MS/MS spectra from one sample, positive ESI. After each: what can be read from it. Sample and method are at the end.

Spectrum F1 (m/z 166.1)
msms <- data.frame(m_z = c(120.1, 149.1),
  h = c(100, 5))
Ion formula probably C9H12NO2+. A better scan would help confirm this. Observed at 15.0 min. Collision energy 35.

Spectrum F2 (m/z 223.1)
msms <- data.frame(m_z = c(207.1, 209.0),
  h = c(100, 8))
Likely siloxane background ion. A better scan would help confirm this. (p = 0.93). Observed at 27.3 min. Collision energy 35.

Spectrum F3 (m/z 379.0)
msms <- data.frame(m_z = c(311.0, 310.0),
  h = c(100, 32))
Likely inorganic or metal-containing ion. A better scan would help confirm this. (p = 0.78). Observed at 26.3 min. Collision energy 35.

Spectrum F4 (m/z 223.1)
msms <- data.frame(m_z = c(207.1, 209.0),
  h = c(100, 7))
Likely siloxane background ion. A better scan would help confirm this. (p = 0.93). Observed at 27.4 min. Collision energy 35.

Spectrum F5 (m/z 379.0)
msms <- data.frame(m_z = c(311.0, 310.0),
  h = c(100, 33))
Likely inorganic or metal-containing ion. A better scan would help confirm this. (p = 0.78). Observed at 26.2 min. Collision energy 35.

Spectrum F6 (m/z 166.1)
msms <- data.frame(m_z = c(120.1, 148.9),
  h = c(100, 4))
Ion formula probably C9H12NO2+. A better scan would help confirm this. Observed at 14.9 min. Collision energy 35.

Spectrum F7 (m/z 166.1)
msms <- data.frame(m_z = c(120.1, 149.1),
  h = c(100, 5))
The ion is C9H12NO2+. A better scan would help confirm this. Observed at 15.0 min. Collision energy 35.

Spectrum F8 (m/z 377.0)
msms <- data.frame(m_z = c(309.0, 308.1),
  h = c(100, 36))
Likely inorganic or metal-containing ion. A better scan would help confirm this. (p = 0.78). Observed at 17.4 min. Collision energy 35.

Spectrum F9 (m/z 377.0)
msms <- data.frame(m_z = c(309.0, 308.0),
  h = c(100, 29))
Likely inorganic or metal-containing ion. A better scan would help confirm this. (p = 0.78). Observed at 26.2 min. Collision energy 35.

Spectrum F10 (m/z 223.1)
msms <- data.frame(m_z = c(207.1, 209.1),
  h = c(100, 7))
Likely siloxane background ion. A better scan would help confirm this. (p = 0.93). Observed at 27.5 min. Collision energy 35.

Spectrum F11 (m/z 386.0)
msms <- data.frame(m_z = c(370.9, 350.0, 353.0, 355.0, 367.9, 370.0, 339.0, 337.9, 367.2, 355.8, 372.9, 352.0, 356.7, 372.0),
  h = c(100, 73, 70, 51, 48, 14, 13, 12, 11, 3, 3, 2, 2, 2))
Likely inorganic or metal-containing ion. (p = 0.65). Observed at 17.2 min. Collision energy 35.

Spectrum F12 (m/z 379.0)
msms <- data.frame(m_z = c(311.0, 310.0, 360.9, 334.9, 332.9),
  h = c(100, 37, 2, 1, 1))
Likely inorganic or metal-containing ion. (p = 0.65). Observed at 17.1 min. Collision energy 35.

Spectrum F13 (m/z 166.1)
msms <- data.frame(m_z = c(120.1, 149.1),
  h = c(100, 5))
Ion formula probably C9H12NO2+. Observed at 15.0 min. Collision energy 35.

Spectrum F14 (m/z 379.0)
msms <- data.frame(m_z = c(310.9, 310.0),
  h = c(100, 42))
Likely inorganic or metal-containing ion. A better scan would help confirm this. (p = 0.78). Observed at 16.8 min. Collision energy 35.

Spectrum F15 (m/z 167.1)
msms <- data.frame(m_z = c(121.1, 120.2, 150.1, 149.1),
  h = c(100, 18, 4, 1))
Ion formula probably C9H12NO2+. The selected precursor is its M+1 isotope peak. Observed at 14.9 min. Collision energy 35.

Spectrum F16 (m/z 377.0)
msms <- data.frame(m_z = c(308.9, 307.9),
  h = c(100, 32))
Likely inorganic or metal-containing ion. (p = 0.80). Observed at 26.2 min. Collision energy 35.

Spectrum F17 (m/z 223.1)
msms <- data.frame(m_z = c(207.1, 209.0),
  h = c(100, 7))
Likely siloxane background ion. A better scan would help confirm this. (p = 0.93). Observed at 27.5 min. Collision energy 35.

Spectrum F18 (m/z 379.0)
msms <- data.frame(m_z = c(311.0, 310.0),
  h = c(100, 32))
Likely inorganic or metal-containing ion. A better scan would help confirm this. (p = 0.78). Observed at 20.5 min. Collision energy 35.

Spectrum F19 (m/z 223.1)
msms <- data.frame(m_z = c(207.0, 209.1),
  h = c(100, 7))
Likely siloxane background ion. A better scan would help confirm this. (p = 0.93). Observed at 27.3 min. Collision energy 35.

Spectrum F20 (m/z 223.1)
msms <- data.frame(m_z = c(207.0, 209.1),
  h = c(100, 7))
Likely siloxane background ion. A better scan would help confirm this. (p = 0.93). Observed at 27.5 min. Collision energy 35.

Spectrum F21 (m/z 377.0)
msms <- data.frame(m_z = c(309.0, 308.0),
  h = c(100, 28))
Likely inorganic or metal-containing ion. A better scan would help confirm this. (p = 0.78). Observed at 26.3 min. Collision energy 35.

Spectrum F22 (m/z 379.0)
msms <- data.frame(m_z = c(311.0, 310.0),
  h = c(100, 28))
Likely inorganic or metal-containing ion. A better scan would help confirm this. (p = 0.78). Observed at 26.2 min. Collision energy 35.

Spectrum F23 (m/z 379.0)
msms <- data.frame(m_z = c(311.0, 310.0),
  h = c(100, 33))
Likely inorganic or metal-containing ion. A better scan would help confirm this. (p = 0.78). Observed at 26.2 min. Collision energy 35.

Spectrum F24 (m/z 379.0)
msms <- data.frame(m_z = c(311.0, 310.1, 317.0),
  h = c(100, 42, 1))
Likely inorganic or metal-containing ion. A better scan would help confirm this. (p = 0.78). Observed at 20.3 min. Collision energy 35.

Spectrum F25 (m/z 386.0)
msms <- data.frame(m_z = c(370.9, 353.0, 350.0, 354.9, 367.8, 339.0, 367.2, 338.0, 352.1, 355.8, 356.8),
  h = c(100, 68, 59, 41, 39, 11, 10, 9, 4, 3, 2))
Likely inorganic or metal-containing ion. A better scan would help confirm this. (p = 0.78). Observed at 19.2 min. Collision energy 35.

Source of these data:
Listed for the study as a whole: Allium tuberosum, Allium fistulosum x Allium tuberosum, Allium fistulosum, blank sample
MS platform: LTQ-FT (Thermo Fisher Scientific)
This injection: cultivar: Nissatonegi; tissue: leaf; organism: Allium fistulosum
Study: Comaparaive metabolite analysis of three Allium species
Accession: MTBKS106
